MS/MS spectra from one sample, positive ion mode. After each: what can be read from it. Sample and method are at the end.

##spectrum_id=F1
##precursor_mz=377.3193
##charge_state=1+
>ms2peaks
41.039 | 11.43 = C3H5+
57.070 | 22.95 = C4H9+
69.069 | 100.00 = C5H9+
79.054 | 23.73 = C6H7+
81.069 | 25.22
83.087 | 7.60
93.068 | 9.73
107.088 | 12.07
129.069 | 8.45
131.087 | 4.01
153.068 | 4.24
157.102 | 23.63 = C12H13+
159.118 | 16.16
181.100 | 11.32
183.120 | 6.09
185.132 | 5.69 = C14H17+ (C14H24 lost)
195.066 | 6.14
Call: Likely formula C28H44O2 ([M+H-2H2O]+, ion C28H41+). Likely class: Steroids and steroid derivatives. A better scan would help confirm this. Confidence 0.78. It comes off at 8.1 min.
Chance of each structure for C28H44O2 [M+H-2H2O]+: 5,6-Epoxyergosterol, CC(C)C(C)C=CC(C)C1CCC2C3=CC4OC45CC(O)CCC5(C)C3CCC21C 19%; CC(C)C(C)C=CC(C)C1CCC2C3=CCC4(O)CC(O)CCC4(C)C3=CCC21C (in silico) 4%; CC(C)C(C)C=CC(C)C1CCC2C3=CC(O)C4=CC(O)CCC4(C)C3CCC21C (in silico) 4%; something else 73%

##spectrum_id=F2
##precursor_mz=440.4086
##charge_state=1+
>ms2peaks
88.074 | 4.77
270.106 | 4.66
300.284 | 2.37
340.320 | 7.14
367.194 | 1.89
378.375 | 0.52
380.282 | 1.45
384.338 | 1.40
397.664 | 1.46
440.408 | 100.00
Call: Ion formula probably C27H54NO3+. A better scan would help confirm this. It comes off at 8.1 min.

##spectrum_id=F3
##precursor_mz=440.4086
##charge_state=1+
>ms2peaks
44.049 | 6.54 = C2H6N+
62.059 | 6.25 = C2H8NO+
83.086 | 3.32 = C6H11+
283.264 | 13.39 = C18H35O2+ (C9H19NO lost)
300.289 | 9.93 = C18H38NO2+ (C9H16O lost)
334.220 | 1.99
340.320 | 47.09 = C21H42NO2+ (C6H12O lost)
380.283 | 15.10
413.167 | 1.71
440.408 | 100.00 = C27H54NO3+ (precursor)
Call: Ion formula probably C27H54NO3+. Confidence 0.72. It comes off at 8.1 min.
Chance of each structure for C27H53NO3 [M+H]+: CCCCCCCCCCCCCCCC(=O)OCCN1C(C)(C)CC(O)CC1(C)C (in silico) 15%; something else 85%

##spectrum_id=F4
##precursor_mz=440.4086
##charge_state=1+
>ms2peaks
42.033 | 14.56 = C2H4N+
43.054 | 3.79
44.049 | 67.92 = C2H6N+
57.070 | 33.89 = C4H9+
60.043 | 7.32
62.061 | 16.44 = C2H8NO+
67.053 | 27.12
69.068 | 8.95
70.074 | 8.75
71.085 | 24.54 = C5H11+
81.067 | 18.74
83.086 | 9.17 = C6H11+
84.082 | 9.37 = C5H10N+
85.064 | 42.33 = C5H9O+
102.091 | 89.16 = C5H12NO+
107.085 | 9.06 = C8H11+
109.100 | 11.44 = C8H13+
110.099 | 18.09
112.110 | 28.78
123.115 | 13.10
180.097 | 3.22
202.021 | 10.21
253.140 | 12.84
283.260 | 100.00
340.319 | 21.41
Call: Likely formula C27H53NO3 ([M+H]+, ion C27H54NO3+). A better scan would help confirm this. Confidence 0.91. It comes off at 8.1 min.
Chance of each structure for C27H53NO3 [M+H]+: CCCCCCCCCCCCCCCC(=O)OCCN1C(C)(C)CC(O)CC1(C)C (in silico) 18%; something else 82%

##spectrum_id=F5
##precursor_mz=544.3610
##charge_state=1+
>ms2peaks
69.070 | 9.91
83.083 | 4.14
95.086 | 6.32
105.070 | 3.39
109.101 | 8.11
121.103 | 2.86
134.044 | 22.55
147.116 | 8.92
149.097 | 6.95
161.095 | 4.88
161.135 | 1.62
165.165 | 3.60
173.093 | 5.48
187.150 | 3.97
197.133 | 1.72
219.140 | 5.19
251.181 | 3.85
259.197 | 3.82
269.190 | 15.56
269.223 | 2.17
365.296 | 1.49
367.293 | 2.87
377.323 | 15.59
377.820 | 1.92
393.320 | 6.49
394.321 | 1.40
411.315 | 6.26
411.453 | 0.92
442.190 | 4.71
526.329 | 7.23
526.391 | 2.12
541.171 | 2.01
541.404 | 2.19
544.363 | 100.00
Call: Small ions: 109.101 C8H13+, 105.070 C8H9+, 95.086 C7H11+, 69.070 C5H9+. No formula scored well. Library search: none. It comes off at 8.1 min.

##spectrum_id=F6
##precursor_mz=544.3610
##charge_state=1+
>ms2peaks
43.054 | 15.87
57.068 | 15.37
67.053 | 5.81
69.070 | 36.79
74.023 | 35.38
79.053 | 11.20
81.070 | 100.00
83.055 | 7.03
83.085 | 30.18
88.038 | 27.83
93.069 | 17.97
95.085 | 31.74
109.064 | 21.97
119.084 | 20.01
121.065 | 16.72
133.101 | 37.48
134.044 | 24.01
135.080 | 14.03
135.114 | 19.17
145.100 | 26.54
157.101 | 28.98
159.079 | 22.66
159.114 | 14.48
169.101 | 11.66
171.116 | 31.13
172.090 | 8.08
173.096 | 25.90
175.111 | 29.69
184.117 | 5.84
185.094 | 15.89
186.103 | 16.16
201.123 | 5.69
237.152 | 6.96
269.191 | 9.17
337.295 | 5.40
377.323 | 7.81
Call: Small ions: 171.116 C13H15+, 169.101 C13H13+, 157.101 C12H13+, 133.101 C10H13+, 121.065 C8H9O+, 95.085 C7H11+, 93.069 C7H9+, 83.085 C6H11+, 81.070 C6H9+, 79.053 C6H7+, 74.023 C2H4NO2+, 69.070 C5H9+, 43.054 C3H7+. No formula scored well. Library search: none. It comes off at 8.1 min.

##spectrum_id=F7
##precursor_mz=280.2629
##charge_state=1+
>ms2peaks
81.070 | 40.62 = C6H9+ (C12H25NO lost)
83.084 | 8.38
85.064 | 20.64 = C5H9O+ (C13H25N lost)
95.085 | 49.15 = C7H11+ (C11H23NO lost)
97.065 | 30.05 = C6H9O+ (C12H25N lost)
97.100 | 11.94 = C7H13+ (C11H21NO lost)
100.076 | 10.11 = C5H10NO+ (C13H24 lost)
121.103 | 23.32
123.119 | 8.77
127.113 | 11.08
137.130 | 29.15
142.125 | 16.11
150.023 | 8.78
151.148 | 13.88 = C11H19+ (C7H15NO lost)
156.134 | 22.33
165.162 | 12.43
168.177 | 18.08
175.147 | 6.52
198.188 | 9.67
212.202 | 5.34 = C13H26NO+ (C5H8 lost)
245.225 | 61.52
263.051 | 7.31
263.236 | 100.00 = C18H31O+ (NH3 lost)
280.263 | 74.32 = C18H34NO+ (precursor)
Call: Tentatively the lipid FA 18:2 amide (C18H33NO, [M+H]+). Confidence 0.56. It comes off at 8.1 min.

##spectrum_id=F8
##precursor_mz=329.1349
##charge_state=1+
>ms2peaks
71.085 | 5.67 = C5H11+
98.985 | 12.08
109.101 | 1.50 = C8H13+
111.080 | 4.34 = C7H11O+
117.074 | 9.50
147.056 | 3.70
251.002 | 3.27
311.125 | 28.08 = C17H20NaO4+ (H2O lost)
312.018 | 1.23
329.135 | 100.00 = C17H22NaO5+ (precursor)
Call: Ion formula probably C17H22NaO5+. A better scan would help confirm this. Confidence 0.72. It comes off at 8.2 min.

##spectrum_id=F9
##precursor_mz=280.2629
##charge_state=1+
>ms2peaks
41.040 | 14.60
55.054 | 31.52 = C4H7+
57.070 | 22.84 = C4H9+
67.054 | 46.36 = C5H7+
69.069 | 100.00 = C5H9+
72.044 | 16.87 = C3H6NO+
79.054 | 6.26 = C6H7+
81.070 | 49.19 = C6H9+ (C12H25NO lost)
82.065 | 9.68 = C5H8N+ (C13H26O lost)
83.086 | 76.22 = C6H11+ (C12H23NO lost)
84.079 | 11.79
86.061 | 23.19
91.056 | 7.62
93.069 | 38.04 = C7H9+ (C11H25NO lost)
95.085 | 78.12 = C7H11+ (C11H23NO lost)
97.100 | 34.55
98.094 | 9.76
100.075 | 15.67 = C5H10NO+ (C13H24 lost)
105.067 | 7.64
107.085 | 31.52 = C8H11+ (C10H23NO lost)
109.101 | 42.65 = C8H13+ (C10H21NO lost)
111.081 | 20.91 = C7H11O+ (C11H23N lost)
119.088 | 23.49
121.103 | 17.69
123.115 | 20.87
126.090 | 10.86 = C7H12NO+ (C11H22 lost)
128.105 | 7.25
133.101 | 25.68 = C10H13+ (C8H21NO lost)
140.104 | 21.88
147.112 | 6.30
156.138 | 10.59 = C9H18NO+ (C9H16 lost)
161.130 | 29.52
175.146 | 14.69
186.182 | 9.36
198.188 | 12.35
263.236 | 30.52 = C18H31O+ (NH3 lost)
Call: Tentatively the lipid FA 18:2 amide (C18H33NO, [M+H]+). Confidence 0.64. It comes off at 8.2 min.

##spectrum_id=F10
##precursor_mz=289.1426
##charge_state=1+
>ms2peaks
41.038 | 14.29 = C3H5+
43.016 | 10.91
43.054 | 11.72 = C3H7+
55.055 | 15.37 = C4H7+
63.042 | 11.20
69.071 | 7.47
93.070 | 25.93 = C7H9+ (C10H12O4 lost)
98.983 | 7.25
109.098 | 9.22
141.067 | 11.68
145.065 | 4.97 = C10H9O+ (C7H12O3 lost)
149.021 | 22.57
150.035 | 3.69
151.036 | 9.75
158.004 | 10.10
159.045 | 5.17
163.039 | 29.37 = C9H7O3+ (C8H14O lost)
174.031 | 13.33 = C10H6O3+•
175.038 | 100.00 = C10H7O3+ (C7H14O lost)
187.037 | 81.49
189.051 | 18.54
190.031 | 3.40
191.033 | 31.71 = C10H7O4+ (C7H14 lost)
201.051 | 34.25
215.066 | 13.06
221.155 | 5.96
259.136 | 3.46
271.133 | 37.21 = C17H19O3+ (H2O lost)
289.142 | 97.66 = C17H21O4+ (precursor)
Call: Composition C17H21O4+; not identified further. A better scan would help confirm this. Confidence 0.91. It comes off at 8.2 min.

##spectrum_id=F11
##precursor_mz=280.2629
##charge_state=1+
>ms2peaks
43.054 | 18.08 = C3H7+
55.054 | 88.09 = C4H7+
57.069 | 22.77 = C4H9+
67.053 | 84.86 = C5H7+
69.069 | 98.39 = C5H9+
71.085 | 43.85 = C5H11+
77.039 | 11.77 = C6H5+
81.070 | 64.89 = C6H9+ (C12H25NO lost)
83.086 | 63.23 = C6H11+ (C12H23NO lost)
86.059 | 9.83
93.070 | 8.34 = C7H9+ (C11H25NO lost)
95.085 | 100.00 = C7H11+ (C11H23NO lost)
97.063 | 9.66
97.101 | 39.67 = C7H13+ (C11H21NO lost)
100.075 | 14.69 = C5H10NO+ (C13H24 lost)
105.071 | 13.99
107.087 | 21.94
109.101 | 46.70 = C8H13+ (C10H21NO lost)
111.081 | 18.35 = C7H11O+ (C11H23N lost)
112.074 | 9.51
119.084 | 15.48
121.099 | 14.39
123.081 | 12.45 = C8H11O+ (C10H23N lost)
123.116 | 34.03 = C9H15+ (C9H19NO lost)
130.086 | 9.48
133.104 | 11.89
135.115 | 10.62
137.130 | 9.69
139.112 | 8.97 = C9H15O+ (C9H19N lost)
161.135 | 7.68
167.139 | 10.41
175.148 | 9.49
179.143 | 8.33 = C12H19O+ (C6H15N lost)
189.165 | 7.76
203.177 | 7.17
263.236 | 28.20 = C18H31O+ (NH3 lost)
Call: Tentatively the lipid FA 18:2 amide (C18H33NO, [M+H]+). Confidence 0.65. It comes off at 8.2 min.

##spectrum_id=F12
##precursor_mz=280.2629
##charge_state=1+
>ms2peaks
67.055 | 5.10
69.069 | 30.15 = C5H9+
81.070 | 16.52 = C6H9+ (C12H25NO lost)
83.084 | 31.30 = C6H11+ (C12H23NO lost)
85.064 | 7.87 = C5H9O+ (C13H25N lost)
95.084 | 31.40
100.077 | 6.82
109.100 | 29.32 = C8H13+ (C10H21NO lost)
114.090 | 10.03 = C6H12NO+ (C12H22 lost)
119.087 | 5.08
121.102 | 15.52
123.116 | 39.01
137.134 | 8.01
139.112 | 7.29 = C9H15O+ (C9H19N lost)
140.108 | 4.79
147.118 | 17.36 = C11H15+ (C7H19NO lost)
149.132 | 9.75 = C11H17+ (C7H17NO lost)
151.147 | 19.21 = C11H19+ (C7H15NO lost)
153.128 | 17.64
161.130 | 5.26
165.161 | 8.67
170.152 | 6.54
175.150 | 17.33
179.180 | 21.35 = C13H23+ (C5H11NO lost)
181.158 | 4.67 = C12H21O+ (C6H13N lost)
182.153 | 4.25 = C11H20NO+ (C7H14 lost)
184.169 | 12.32 = C11H22NO+ (C7H12 lost)
189.168 | 12.96
195.182 | 6.65
196.169 | 8.13 = C12H22NO+ (C6H12 lost)
210.181 | 6.70
217.199 | 6.45
221.227 | 6.85 = C16H29+ (C2H5NO lost)
245.227 | 39.23 = C18H29+ (H2O + NH3 lost)
263.236 | 100.00 = C18H31O+ (NH3 lost)
280.262 | 54.30 = C18H34NO+ (precursor)
Call: Tentatively the lipid FA 18:2 amide (C18H33NO, [M+H]+). A better scan would help confirm this. Confidence 0.62. It comes off at 8.2 min.

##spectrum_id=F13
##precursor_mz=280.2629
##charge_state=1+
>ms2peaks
55.053 | 88.18 = C4H7+
57.070 | 40.82 = C4H9+
60.045 | 7.91 = C2H6NO+
67.053 | 77.73
69.069 | 60.74 = C5H9+
71.049 | 11.33 = C4H7O+
81.069 | 46.66 = C6H9+ (C12H25NO lost)
83.049 | 22.99 = C5H7O+ (C13H27N lost)
83.086 | 100.00 = C6H11+ (C12H23NO lost)
93.070 | 38.72 = C7H9+ (C11H25NO lost)
95.085 | 80.22 = C7H11+ (C11H23NO lost)
97.100 | 63.09
100.074 | 14.16
107.085 | 21.50 = C8H11+ (C10H23NO lost)
109.101 | 37.82 = C8H13+ (C10H21NO lost)
111.080 | 15.92 = C7H11O+ (C11H23N lost)
114.091 | 24.78 = C6H12NO+ (C12H22 lost)
119.084 | 17.53
121.099 | 22.01
123.115 | 12.50
125.098 | 8.48
128.105 | 10.57
133.097 | 20.47
135.117 | 16.99 = C10H15+ (C8H19NO lost)
139.112 | 8.18 = C9H15O+ (C9H19N lost)
139.145 | 11.56
147.119 | 19.86
149.132 | 22.06 = C11H17+ (C7H17NO lost)
154.123 | 7.83 = C9H16NO+ (C9H18 lost)
161.131 | 26.29
163.146 | 14.33
165.125 | 10.71
175.149 | 11.46
195.168 | 11.94
245.223 | 10.69
263.236 | 9.45 = C18H31O+ (NH3 lost)
Call: Tentatively the lipid FA 18:2 amide (C18H33NO, [M+H]+). Confidence 0.65. It comes off at 8.2 min.

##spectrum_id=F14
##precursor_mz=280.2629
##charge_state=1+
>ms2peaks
41.038 | 36.16 = C3H5+
43.060 | 9.18
44.012 | 10.48
55.017 | 14.44 = C3H3O+
55.053 | 100.00
57.032 | 5.06
57.069 | 26.59 = C4H9+
58.065 | 9.67 = C3H8N+
66.914 | 4.12
67.053 | 73.78 = C5H7+
69.069 | 59.81
71.085 | 6.92 = C5H11+
79.054 | 18.57 = C6H7+
81.070 | 52.49 = C6H9+ (C12H25NO lost)
83.049 | 10.17 = C5H7O+ (C13H27N lost)
83.086 | 6.79 = C6H11+ (C12H23NO lost)
86.061 | 14.94 = C4H8NO+ (C14H26 lost)
91.053 | 11.79 = C7H7+ (C11H27NO lost)
93.069 | 8.50 = C7H9+ (C11H25NO lost)
95.085 | 26.61 = C7H11+ (C11H23NO lost)
107.049 | 7.71 = C7H7O+ (C11H27N lost)
Call: Composition C18H34NO+; not identified further. A better scan would help confirm this. Confidence 0.98. It comes off at 8.2 min.

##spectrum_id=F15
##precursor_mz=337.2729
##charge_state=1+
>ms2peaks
41.038 | 31.84 = C3H5+
55.054 | 100.00 = C4H7+
57.032 | 21.20
65.036 | 8.95
67.054 | 54.83 = C5H7+
69.070 | 20.57 = C5H9+
71.047 | 3.74
77.039 | 26.39 = C6H5+
79.053 | 24.76
81.068 | 41.48
83.011 | 7.52
85.064 | 11.05 = C5H9O+
93.070 | 32.67 = C7H9+
95.084 | 42.82
99.078 | 5.91
113.056 | 6.48
175.073 | 5.19
Call: Tentatively the lipid MG 18:2 (C21H38O4, [M+H-H2O]+). A better scan would help confirm this. Confidence 0.65. It comes off at 8.3 min.

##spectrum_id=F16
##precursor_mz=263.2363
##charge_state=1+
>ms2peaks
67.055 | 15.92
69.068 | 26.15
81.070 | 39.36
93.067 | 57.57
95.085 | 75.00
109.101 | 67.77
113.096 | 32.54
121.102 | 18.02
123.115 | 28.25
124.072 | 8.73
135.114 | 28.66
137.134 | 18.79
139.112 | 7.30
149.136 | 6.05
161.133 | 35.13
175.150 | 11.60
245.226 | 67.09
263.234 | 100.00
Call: Mass differences fit H2O to 245.226. Candidate ion formulas, none certain: C18H31O+ (score 0.94, explains 51%). Assuming C18H31O+: fragment formulas: 245.226 C18H29+, 161.133 C12H17+, 139.112 C9H15O+, 113.096 C7H13O+, 109.101 C8H13+, 95.085 C7H11+, 81.070 C6H9+. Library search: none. It comes off at 8.3 min.

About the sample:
Source: Penicillium atrosanguineum
Acquired on: 6545 Q-TOF LC/MS
Study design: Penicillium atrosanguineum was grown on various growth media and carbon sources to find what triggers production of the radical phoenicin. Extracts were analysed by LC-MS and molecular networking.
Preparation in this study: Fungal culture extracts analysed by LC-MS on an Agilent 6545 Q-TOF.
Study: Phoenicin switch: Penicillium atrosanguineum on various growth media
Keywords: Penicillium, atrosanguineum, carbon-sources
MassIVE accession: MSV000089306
